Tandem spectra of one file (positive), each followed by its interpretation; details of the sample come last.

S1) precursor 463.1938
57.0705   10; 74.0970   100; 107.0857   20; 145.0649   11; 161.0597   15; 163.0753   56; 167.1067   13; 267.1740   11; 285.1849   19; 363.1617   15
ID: Ion formula probably C22H32NaO9+. This ion alone may not settle the call. (p = 0.75). Elutes at 467 s.
Peaks: 57.0705 C4H9+ | 107.0857 C8H11+ | 145.0649 C10H9O+ | 161.0597 C10H9O2+ | 163.0753 C10H11O2+ | 167.1067 C10H15O2+ | 267.1740 C19H23O+ (loss of C3H9NaO8) | 285.1849 C19H25O2+ (loss of C3H7NaO7)

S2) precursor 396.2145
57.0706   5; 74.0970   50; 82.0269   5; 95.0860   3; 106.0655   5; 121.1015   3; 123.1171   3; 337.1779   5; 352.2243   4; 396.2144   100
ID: Likely formula C22H31NO4 ([M+Na]+, ion C22H31NNaO4+). (p = 0.78). Elutes at 468 s.
Peaks: 57.0706 C4H9+ | 74.0970 C4H12N+ | 82.0269 C2H5NNaO+ | 95.0860 C7H11+ | 106.0655 C7H8N+ | 337.1779 C20H26NaO3+ (loss of C2H5NO) | 352.2243 C21H31NNaO2+ (loss of CO2) | 396.2144 C22H31NNaO4+ (precursor)

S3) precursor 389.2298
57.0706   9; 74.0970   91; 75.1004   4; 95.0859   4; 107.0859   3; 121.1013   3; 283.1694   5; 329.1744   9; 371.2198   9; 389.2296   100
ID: Ion formula C21H34NaO5+; adduct and structure open. This ion alone may not settle the call. Elutes at 470 s.

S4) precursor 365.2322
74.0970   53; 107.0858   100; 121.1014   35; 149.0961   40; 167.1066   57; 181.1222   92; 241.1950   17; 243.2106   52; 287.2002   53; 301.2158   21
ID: Likely formula C21H32O5 ([M+H]+, ion C21H33O5+). (p = 0.79). Elutes at 472 s.
Peaks: 107.0858 C8H11+ | 167.1066 C10H15O2+ (loss of C11H18O3) | 181.1222 C11H17O2+ (loss of C10H16O3) | 241.1950 C18H25+ (loss of C3H8O5) | 243.2106 C18H27+ (loss of C3H6O5) | 287.2002 C19H27O2+ (loss of C2H6O3) | 301.2158 C20H29O2+ (loss of CH2O2 + H2O)

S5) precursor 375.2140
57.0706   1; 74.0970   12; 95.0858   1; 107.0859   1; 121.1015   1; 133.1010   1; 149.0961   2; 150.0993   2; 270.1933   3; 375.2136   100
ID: Ion formula C20H32NaO5+; adduct and structure open. This scan alone may not settle the call. Elutes at 472 s.

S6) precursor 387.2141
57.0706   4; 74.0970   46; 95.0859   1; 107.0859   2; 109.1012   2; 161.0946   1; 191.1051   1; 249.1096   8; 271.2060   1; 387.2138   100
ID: Likely formula C21H32O5 ([M+Na]+, ion C21H32NaO5+). Elutes at 472 s.

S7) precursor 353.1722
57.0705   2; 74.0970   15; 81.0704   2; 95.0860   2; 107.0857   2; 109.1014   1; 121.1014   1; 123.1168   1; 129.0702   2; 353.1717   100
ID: Ion formula probably C20H26NaO4+. Elutes at 472 s.

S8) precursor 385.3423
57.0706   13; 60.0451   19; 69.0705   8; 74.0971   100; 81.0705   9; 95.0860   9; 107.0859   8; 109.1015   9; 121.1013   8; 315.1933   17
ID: Ion formula probably C22H45N2O3+. This ion alone may not settle the call. (p = 0.73). Elutes at 474 s.
Peaks: 57.0706 C4H9+ | 60.0451 C2H6NO+ | 69.0705 C5H9+ | 74.0971 C4H12N+ | 81.0705 C6H9+ | 95.0860 C7H11+ | 107.0859 C8H11+ | 109.1015 C8H13+

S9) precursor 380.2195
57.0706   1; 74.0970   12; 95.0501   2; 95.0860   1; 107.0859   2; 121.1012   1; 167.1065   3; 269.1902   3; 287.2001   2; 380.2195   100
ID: Likely formula C22H31NO3 ([M+Na]+, ion C22H31NNaO3+). This ion alone may not settle the call. (p = 0.82). Elutes at 476 s.
Peaks: 57.0706 C4H9+ | 74.0970 C4H12N+ | 95.0501 C6H7O+ | 95.0860 C7H11+ | 107.0859 C8H11+ | 167.1065 C10H15O2+ | 269.1902 C19H25O+ (loss of C3H6NNaO2) | 287.2001 C19H27O2+ (loss of C3H4NNaO) | 380.2195 C22H31NNaO3+ (precursor)

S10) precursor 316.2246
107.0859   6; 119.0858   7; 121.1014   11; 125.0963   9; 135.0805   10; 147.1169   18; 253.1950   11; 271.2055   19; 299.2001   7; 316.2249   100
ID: Ion formula probably C18H31NNaO2+. This ion alone may not settle the call. (p = 0.83). Elutes at 477 s.
Peaks: 107.0859 C8H11+ | 119.0858 C9H11+ (loss of C9H20NNaO2) | 125.0963 C8H13O+ (loss of C10H18NNaO) | 135.0805 C9H11O+ (loss of C9H20NNaO) | 316.2249 C18H31NNaO2+ (precursor)

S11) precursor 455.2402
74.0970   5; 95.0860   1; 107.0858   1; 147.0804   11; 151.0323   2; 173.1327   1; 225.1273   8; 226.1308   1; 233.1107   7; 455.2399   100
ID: Ion formula probably C25H36NaO6+. (p = 0.58). Elutes at 478 s.
Peaks: 95.0860 C7H11+ | 107.0858 C8H11+ | 147.0804 C10H11O+ | 225.1273 C16H17O+ | 455.2399 C25H36NaO6+ (precursor)

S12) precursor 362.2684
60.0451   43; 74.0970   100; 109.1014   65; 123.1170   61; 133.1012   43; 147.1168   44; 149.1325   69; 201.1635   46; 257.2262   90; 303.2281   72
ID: Likely formula C22H35NO3 ([M+H]+, ion C22H36NO3+). (p = 0.81). Elutes at 481 s.
Peaks: 60.0451 C2H6NO+ | 74.0970 C4H12N+ | 109.1014 C8H13+ | 149.1325 C11H17+ | 201.1635 C15H21+ (loss of C7H15NO3) | 257.2262 C19H29+ (loss of C3H7NO3)

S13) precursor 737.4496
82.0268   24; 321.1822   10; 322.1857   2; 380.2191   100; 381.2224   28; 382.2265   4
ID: Ion formula probably C44H62N2NaO6+. (p = 0.85). Elutes at 481 s.
Peaks: 82.0268 C2H5NNaO+ | 380.2191 C22H31NNaO3+

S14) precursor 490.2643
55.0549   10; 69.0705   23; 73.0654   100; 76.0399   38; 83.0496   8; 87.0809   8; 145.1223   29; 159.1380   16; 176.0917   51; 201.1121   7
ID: Ion formula probably C23H40NO10+. (p = 0.51). Elutes at 481 s.
Peaks: 55.0549 C4H7+ | 69.0705 C5H9+ | 73.0654 C4H9O+ | 83.0496 C5H7O+ | 87.0809 C5H11O+ | 145.1223 C8H17O2+ | 159.1380 C9H19O2+ | 176.0917 C7H14NO4+ | 201.1121 C10H17O4+

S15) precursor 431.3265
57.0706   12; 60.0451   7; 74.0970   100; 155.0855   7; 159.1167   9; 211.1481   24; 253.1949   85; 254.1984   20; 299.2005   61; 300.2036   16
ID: Ion formula probably C26H43N2O3+. (p = 0.53). Elutes at 482 s.
Peaks: 57.0706 C4H9+ | 60.0451 C2H6NO+ | 74.0970 C4H12N+ | 155.0855 C12H11+ | 211.1481 C16H19+ | 253.1949 C19H25+ (loss of C7H18N2O3) | 299.2005 C20H27O2+ (loss of C6H16N2O)

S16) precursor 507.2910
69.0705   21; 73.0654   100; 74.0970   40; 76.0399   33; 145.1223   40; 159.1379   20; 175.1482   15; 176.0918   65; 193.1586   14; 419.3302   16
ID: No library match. Formula: undetermined. By mass alone: 159.1379 C9H19O2+, 145.1223 C8H17O2+, 76.0399 C2H6NO2+, 74.0970 C4H12N+. Elutes at 482 s.

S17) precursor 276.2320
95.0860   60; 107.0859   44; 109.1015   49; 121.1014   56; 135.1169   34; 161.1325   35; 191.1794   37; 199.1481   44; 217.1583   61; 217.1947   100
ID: Ion formula probably C18H30NO+. (p = 0.82). Elutes at 483 s.
Peaks: 95.0860 C7H11+ (loss of C11H19NO) | 107.0859 C8H11+ (loss of C10H19NO) | 109.1015 C8H13+ (loss of C10H17NO) | 161.1325 C12H17+ (loss of C6H13NO) | 191.1794 C14H23+ (loss of C4H7NO) | 199.1481 C15H19+ (loss of C3H11NO) | 217.1583 C15H21O+ (loss of C3H9N) | 217.1947 C16H25+ (loss of C2H5NO)

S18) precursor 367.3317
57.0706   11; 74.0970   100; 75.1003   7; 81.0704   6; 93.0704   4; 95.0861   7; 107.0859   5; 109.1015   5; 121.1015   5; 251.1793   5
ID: A weak lead: FA 18:3;O amide of isobutylamine, C22H39NO2, [M+NH4]+. This scan alone may not settle the call. (p = 0.54). Elutes at 483 s.
Peaks: 57.0706 C4H9+ | 74.0970 C4H12N+ | 81.0704 C6H9+ | 93.0704 C7H9+ | 95.0861 C7H11+ | 107.0859 C8H11+ | 109.1015 C8H13+

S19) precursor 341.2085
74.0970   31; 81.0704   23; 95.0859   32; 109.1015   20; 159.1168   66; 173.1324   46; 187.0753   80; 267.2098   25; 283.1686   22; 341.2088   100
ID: Likely formula C20H30O3 ([M+Na]+, ion C20H30NaO3+). (p = 0.75). Elutes at 483 s.
Peaks: 81.0704 C6H9+ | 95.0859 C7H11+ | 109.1015 C8H13+ | 187.0753 C12H11O2+ (loss of C8H19NaO) | 341.2088 C20H30NaO3+ (precursor)

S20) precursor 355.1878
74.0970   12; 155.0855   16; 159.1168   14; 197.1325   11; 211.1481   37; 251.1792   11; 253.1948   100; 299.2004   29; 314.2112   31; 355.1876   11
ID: Likely formula C20H28O4 ([M+Na]+, ion C20H28NaO4+). This scan alone may not settle the call. (p = 0.87). Elutes at 484 s.
Peaks: 155.0855 C12H11+ | 197.1325 C15H17+ (loss of C5H11NaO4) | 211.1481 C16H19+ (loss of C4H9NaO4) | 251.1792 C19H23+ (loss of CH5NaO4) | 253.1948 C19H25+ (loss of CH3NaO4) | 355.1876 C20H28NaO4+ (precursor)

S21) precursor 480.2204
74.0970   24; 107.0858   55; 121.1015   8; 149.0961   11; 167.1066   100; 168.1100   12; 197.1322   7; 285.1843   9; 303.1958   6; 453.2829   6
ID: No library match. Formula: undetermined. By mass alone: 107.0858 C8H11+, 74.0970 C4H12N+. Elutes at 486 s.

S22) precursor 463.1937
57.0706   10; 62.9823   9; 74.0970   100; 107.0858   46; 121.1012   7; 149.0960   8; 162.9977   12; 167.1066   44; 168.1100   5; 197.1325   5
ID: Ion formula probably C22H32NaO9+. This ion alone may not settle the call. Some main peaks are unassigned, so the spectrum may be mixed. Elutes at 487 s.

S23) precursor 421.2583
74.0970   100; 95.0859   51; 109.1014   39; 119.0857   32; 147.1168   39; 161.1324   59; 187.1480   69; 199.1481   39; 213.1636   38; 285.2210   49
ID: Ion formula probably C24H37O6+. This ion alone may not settle the call. (p = 0.80). Elutes at 487 s.
Peaks: 95.0859 C7H11+ | 109.1014 C8H13+ | 119.0857 C9H11+ | 161.1324 C12H17+ | 187.1480 C14H19+ | 199.1481 C15H19+ | 213.1636 C16H21+ | 285.2210 C20H29O+ (loss of C4H8O5)

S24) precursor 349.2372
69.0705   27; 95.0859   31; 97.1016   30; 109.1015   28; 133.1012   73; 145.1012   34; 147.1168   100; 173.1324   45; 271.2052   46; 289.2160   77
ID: Likely formula C21H32O4 ([M+H]+, ion C21H33O4+). (p = 0.86). Elutes at 488 s.
Peaks: 69.0705 C5H9+ | 95.0859 C7H11+ | 97.1016 C7H13+ | 109.1015 C8H13+ | 271.2052 C19H27O+ (loss of C2H6O3) | 289.2160 C19H29O2+ (loss of C2H4O2)

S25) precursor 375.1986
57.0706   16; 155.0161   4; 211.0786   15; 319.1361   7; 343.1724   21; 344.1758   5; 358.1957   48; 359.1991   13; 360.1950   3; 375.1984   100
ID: Probably not a sample metabolite as such: iron adduct ion, FeC18H38NOCl+. (p = 0.62). Elutes at 489 s.

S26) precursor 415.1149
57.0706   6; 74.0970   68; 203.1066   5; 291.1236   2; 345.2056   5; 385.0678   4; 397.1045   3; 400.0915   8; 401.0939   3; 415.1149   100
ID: Ion formula probably C23H20NaO6+. This ion alone may not settle the call. Elutes at 489 s.

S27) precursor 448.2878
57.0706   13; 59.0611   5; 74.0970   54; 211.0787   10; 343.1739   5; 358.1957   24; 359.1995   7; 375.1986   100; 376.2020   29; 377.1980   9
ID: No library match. Tentative formulas, best first: C26H42NO3S+ (score 0.38, explains 55%). Elutes at 489 s.

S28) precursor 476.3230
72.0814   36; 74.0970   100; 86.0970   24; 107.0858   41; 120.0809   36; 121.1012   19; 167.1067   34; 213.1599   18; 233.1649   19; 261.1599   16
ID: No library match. Formula: undetermined. By mass alone: 120.0809 C8H10N+, 107.0858 C8H11+, 86.0970 C5H12N+, 74.0970 C4H12N+. Commonly read as 120.0809 (phenylalanine immonium), 86.0970 (leucine or isoleucine immonium), though other structures fit. Elutes at 490 s.

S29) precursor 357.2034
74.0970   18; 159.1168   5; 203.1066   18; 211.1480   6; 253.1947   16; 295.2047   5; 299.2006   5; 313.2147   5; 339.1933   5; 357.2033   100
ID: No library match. Formula: undetermined. Precursor loses H2O to 339.1933, CO2 to 313.2147. Elutes at 491 s.

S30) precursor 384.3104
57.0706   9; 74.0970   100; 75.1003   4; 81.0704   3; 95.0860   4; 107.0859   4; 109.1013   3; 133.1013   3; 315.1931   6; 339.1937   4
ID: Ion formula probably C22H42NO4+. (p = 0.84). Elutes at 492 s.
Peaks: 57.0706 C4H9+ | 74.0970 C4H12N+

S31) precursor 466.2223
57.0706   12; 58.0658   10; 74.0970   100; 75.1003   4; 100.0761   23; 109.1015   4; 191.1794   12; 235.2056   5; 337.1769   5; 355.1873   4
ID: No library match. Tentative formulas, best first: C27H32NO6+ (score 0.64, explains 68%). The first would be C27H31NO6 as [M+H]+. Assuming C27H32NO6+: peaks explained: 191.1794 C14H23+, 100.0761 C5H10NO+, 74.0970 C4H12N+, 58.0658 C3H8N+, 57.0706 C4H9+. Elutes at 493 s.

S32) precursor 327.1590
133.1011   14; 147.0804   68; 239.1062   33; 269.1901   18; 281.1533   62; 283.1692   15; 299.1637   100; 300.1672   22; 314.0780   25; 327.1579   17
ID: Likely formula C20H22O4 ([M+H]+, ion C20H23O4+). (p = 0.84). Elutes at 494 s.
Possible structures for C20H22O4 [M+H]+ (probability): triptonolide, CC(C)c1ccc2c(c1O)C(=O)CC1C3=C(CCC21C)C(=O)OC3: 0.26 | CC(C)C1=CC2=CC3OC(=O)C4(C)CCC=C(C2=C(O)C1=O)C34C: 0.05 | Triptoquinonide, CC(C)C1=CC(=O)C2=C(CCC3C4=C(CCC23C)C(=O)OC4)C1=O: 0.04 | none of these: 0.65
Peaks: 147.0804 C10H11O+ (loss of C10H12O3) | 239.1062 C16H15O2+ (loss of C4H8O2) | 281.1533 C19H21O2+ (loss of CH2O2) | 283.1692 C19H23O2+ (loss of CO2) | 299.1637 C19H23O3+ (loss of CO) | 327.1579 C20H23O4+ (precursor)

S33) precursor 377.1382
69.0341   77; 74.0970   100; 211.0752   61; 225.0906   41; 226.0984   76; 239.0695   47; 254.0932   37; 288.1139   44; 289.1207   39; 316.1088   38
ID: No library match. Formula: undetermined. By mass alone: 74.0970 C4H12N+. Elutes at 495 s.

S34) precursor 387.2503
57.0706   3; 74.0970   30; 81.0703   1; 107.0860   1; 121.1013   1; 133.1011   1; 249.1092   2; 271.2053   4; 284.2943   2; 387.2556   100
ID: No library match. Formula: undetermined. By mass alone: 74.0970 C4H12N+. Elutes at 495 s.

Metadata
Source given for the study: environmental samples
MS platform: Q Exactive HF
Study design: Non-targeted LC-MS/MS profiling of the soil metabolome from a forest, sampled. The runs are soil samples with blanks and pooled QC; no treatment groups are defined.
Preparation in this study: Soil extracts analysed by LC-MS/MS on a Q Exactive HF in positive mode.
Material: forest soil
Method: positive mode LC-MS/MS, Q Exactive HF
Setting: forest
Title: Tuebingen Forest Soil Meta-Metabolome
